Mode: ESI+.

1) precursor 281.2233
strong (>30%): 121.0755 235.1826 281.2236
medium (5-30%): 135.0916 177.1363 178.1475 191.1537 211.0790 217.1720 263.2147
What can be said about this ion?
C16H29N2O2+; most likely C16H28N2O2 as [M+H]+. No structure assigned. Retention time: 184 s.

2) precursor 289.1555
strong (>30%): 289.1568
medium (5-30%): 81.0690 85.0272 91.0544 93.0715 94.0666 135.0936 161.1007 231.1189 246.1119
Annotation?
C16H21N2O3+; most likely C16H20N2O3 as [M+H]+. No structure assigned. Retention time: 189 s.

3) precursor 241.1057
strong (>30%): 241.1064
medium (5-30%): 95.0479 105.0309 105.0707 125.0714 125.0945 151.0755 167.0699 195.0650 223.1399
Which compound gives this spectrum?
Neutral losses: C6H10O4 to 95.0479. Fragments with one fitting formula: 125.0714 C6H9N2O+, 105.0707 C8H9+. Retention time: 185 s.

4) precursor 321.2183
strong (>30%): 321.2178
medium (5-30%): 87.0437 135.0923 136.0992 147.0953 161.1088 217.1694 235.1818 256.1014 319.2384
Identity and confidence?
Fragments with one fitting formula: 135.0923 C8H11N2+, 87.0437 C4H7O2+. Tentative formulas, best first: C18H29N2O3+ (59% of fragment height). Retention time: 183 s.

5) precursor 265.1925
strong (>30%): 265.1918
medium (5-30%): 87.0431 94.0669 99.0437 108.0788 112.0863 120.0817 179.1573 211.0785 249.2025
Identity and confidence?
Fragments with one fitting formula: 120.0817 C8H10N+. Often a marker: 120.0817 (phenylalanine immonium); isomers are possible. Retention time: 185 s.

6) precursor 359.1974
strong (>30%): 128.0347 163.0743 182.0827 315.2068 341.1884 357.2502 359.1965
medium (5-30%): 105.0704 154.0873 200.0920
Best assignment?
Best ion formula, uncertain: C20H27N2O4+. Retention time: 184 s.
Peak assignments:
  105.0704 C8H9+
  128.0347 C5H6NO3+
  154.0873 C8H12NO2+
  200.0920 C9H14NO4+
  315.2068 C19H27N2O2+ (CO2 lost)
  341.1884 C20H25N2O3+ (H2O lost)
  359.1965 C20H27N2O4+ (precursor)

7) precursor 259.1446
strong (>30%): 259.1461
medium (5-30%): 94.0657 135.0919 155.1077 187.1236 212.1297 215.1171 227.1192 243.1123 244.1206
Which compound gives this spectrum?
Best ion formula, uncertain: C15H19N2O2+. Retention time: 189 s.
Peak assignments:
  94.0657 C6H8N+
  135.0919 C8H11N2+
  155.1077 C9H15O2+
  187.1236 C12H15N2+ (C3H4O2 lost)
  227.1192 C14H15N2O+ (CH4O lost)
  243.1123 C14H15N2O2+ (CH4 lost)
  244.1206 C14H16N2O2+•
  259.1461 C15H19N2O2+ (precursor)

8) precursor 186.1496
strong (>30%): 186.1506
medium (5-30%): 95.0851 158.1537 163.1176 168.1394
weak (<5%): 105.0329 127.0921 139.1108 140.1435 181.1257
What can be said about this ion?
The ion is C10H20NO2+. Retention time: 189 s.

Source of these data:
Organism or sample type: Homo sapiens
MS platform: maXis
Sample: cesarean delivery: No; clinical group: rotavirus vaccine responder; material: stool; treatment: antibiotic use: <1 month; extract: 90% ethanol
Title: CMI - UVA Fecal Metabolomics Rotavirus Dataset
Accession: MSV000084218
